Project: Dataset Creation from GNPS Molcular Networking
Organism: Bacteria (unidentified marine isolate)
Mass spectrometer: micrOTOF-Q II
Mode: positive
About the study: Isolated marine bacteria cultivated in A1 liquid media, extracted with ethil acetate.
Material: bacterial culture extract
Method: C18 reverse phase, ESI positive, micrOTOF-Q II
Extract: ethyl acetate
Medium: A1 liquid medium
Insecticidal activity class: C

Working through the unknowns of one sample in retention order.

dict(title="F1", precursorMz=828.6092, retentionTimeS=1869, peaks={828.6101: (55.0, "C42H86NO14+ (precursor)"), 813.5822: 6.0, 812.5708: (13.0, "C41H82NO14+ (loss of CH4)"), 811.5851: 5.7, 442.3545: 2.1, 441.3513: 5.3, 439.1350: 5.5, 409.3340: 2.4, 311.2874: 6.5, 310.2805: 45.9, 309.2770: (100.0, "C20H37O2+"), 133.0909: 3.5})
Interpretation: Tentatively CCCCCCCCC=CCCCCCCCC(=O)OCCOCCOCCOCCOCCOCCOCCOCCOCCOCCOCCOCCO or a related isomer (C42H82O14, [M+NH4]+). (p = 0.53).
Ranked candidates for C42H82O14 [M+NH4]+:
- CCCCCCCCC=CCCCCCCCC(=O)OCCOCCOCCOCCOCCOCCOCCOCCOCCOCCOCCOCCO: 0.53
- CCCCCCCCC=CCCCCCCCC(=O)C(O)COCCOCCOCCOCCOCCOCCOCCOCCOCCOCCOCCO: 0.05
- other: 0.42

dict(title="F2", precursorMz=626.4853, retentionTimeS=1870, peaks={626.4854: (17.5, "C32H68NO10+ (precursor)"), 624.4641: 7.2, 610.4601: 6.9, 609.4608: (16.1, "C32H65O10+ (loss of NH3)"), 284.2692: 20.0, 283.2636: (100.0, "C18H35O2+")})
Interpretation: [M+NH4]+ of C32H64O10; probably CCCCCCCCCCCCCCCC(=O)OCCOCCOCCOCCOCCOCCOCCOCCO or a near isomer. (p = 0.73).
Ranked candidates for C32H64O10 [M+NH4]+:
- CCCCCCCCCCCCCCCC(=O)OCCOCCOCCOCCOCCOCCOCCOCCO: 0.73
- other: 0.27

dict(title="F3", precursorMz=582.4592, retentionTimeS=1875, peaks={582.4609: (4.0, "C30H64NO9+ (precursor)"), 566.4426: 3.3, 565.4345: (10.2, "C30H61O9+ (loss of NH3)"), 285.2695: 2.6, 284.2681: 22.7, 283.2637: (100.0, "C18H35O2+")})
Interpretation: [M+NH4]+ of C30H60O9; probably CCCCCCCCCCCCCCCC(=O)OCCOCCOCCOCCOCCOCCOCCO or a near isomer. (p = 0.74).
Ranked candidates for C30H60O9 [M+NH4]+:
- CCCCCCCCCCCCCCCC(=O)OCCOCCOCCOCCOCCOCCOCCO: 0.74
- other: 0.26

dict(title="F4", precursorMz=696.5290, retentionTimeS=1884, peaks={696.5262: (42.1, "C36H74NO11+ (precursor)"), 680.5052: 11.7, 679.5015: (20.3, "C36H71O11+ (loss of NH3)"), 441.3582: 2.3, 311.2825: 3.2, 310.2824: 23.1, 309.2799: (100.0, "C20H37O2+")})
Interpretation: Tentatively CCCCCCCCC=CCCCCCCCC(=O)OCCOCCOCCOCCOCCOCCOCCOCCOCCO or a related isomer (C36H70O11, [M+NH4]+). (p = 0.54).
Ranked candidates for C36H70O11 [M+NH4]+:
- CCCCCCCCC=CCCCCCCCC(=O)OCCOCCOCCOCCOCCOCCOCCOCCOCCO: 0.54
- other: 0.46

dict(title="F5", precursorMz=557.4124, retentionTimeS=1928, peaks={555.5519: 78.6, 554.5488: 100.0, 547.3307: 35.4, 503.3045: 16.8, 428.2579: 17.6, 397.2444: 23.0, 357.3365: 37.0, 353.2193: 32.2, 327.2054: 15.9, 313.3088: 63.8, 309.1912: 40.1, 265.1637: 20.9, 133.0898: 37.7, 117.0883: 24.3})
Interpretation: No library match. No formula scored well.

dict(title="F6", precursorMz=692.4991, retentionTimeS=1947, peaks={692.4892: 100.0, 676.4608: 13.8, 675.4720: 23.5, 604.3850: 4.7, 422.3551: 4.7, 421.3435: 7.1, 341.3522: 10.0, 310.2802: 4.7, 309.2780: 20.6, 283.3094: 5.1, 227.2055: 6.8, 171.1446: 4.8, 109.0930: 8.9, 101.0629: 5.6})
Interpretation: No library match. No formula scored well. Neutral losses: NH3 to 675.4720.

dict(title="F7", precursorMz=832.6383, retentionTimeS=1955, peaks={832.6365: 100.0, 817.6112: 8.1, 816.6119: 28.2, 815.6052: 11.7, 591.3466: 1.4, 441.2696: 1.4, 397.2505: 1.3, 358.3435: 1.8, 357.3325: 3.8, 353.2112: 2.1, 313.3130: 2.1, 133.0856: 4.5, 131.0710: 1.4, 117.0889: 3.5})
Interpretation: Likely formula C42H86O14 ([M+NH4]+, ion C42H90NO14+).

dict(title="F8", precursorMz=612.5092, retentionTimeS=1975, peaks={612.5056: (61.7, "C32H70NO9+ (precursor)"), 597.4872: 10.4, 596.4803: 40.8, 595.4786: (100.0, "C32H67O9+ (loss of NH3)"), 551.4593: 4.2, 507.4284: 3.3, 372.2319: 4.8, 371.2286: (31.8, "C16H35O9+"), 357.3346: 15.6, 327.2062: 4.6, 314.3116: 5.1, 313.3096: (17.5, "C20H41O2+"), 309.1871: 3.7, 133.0861: 5.8})
Interpretation: Tentatively CCCCCCCCCCCCCCCCOCCOCCOCCOCCOCCOCCOCCOCCO or a related isomer (C32H66O9, [M+NH4]+). (p = 0.58).
Ranked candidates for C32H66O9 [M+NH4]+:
- CCCCCCCCCCCCCCCCOCCOCCOCCOCCOCCOCCOCCOCCO: 0.58
- other: 0.42
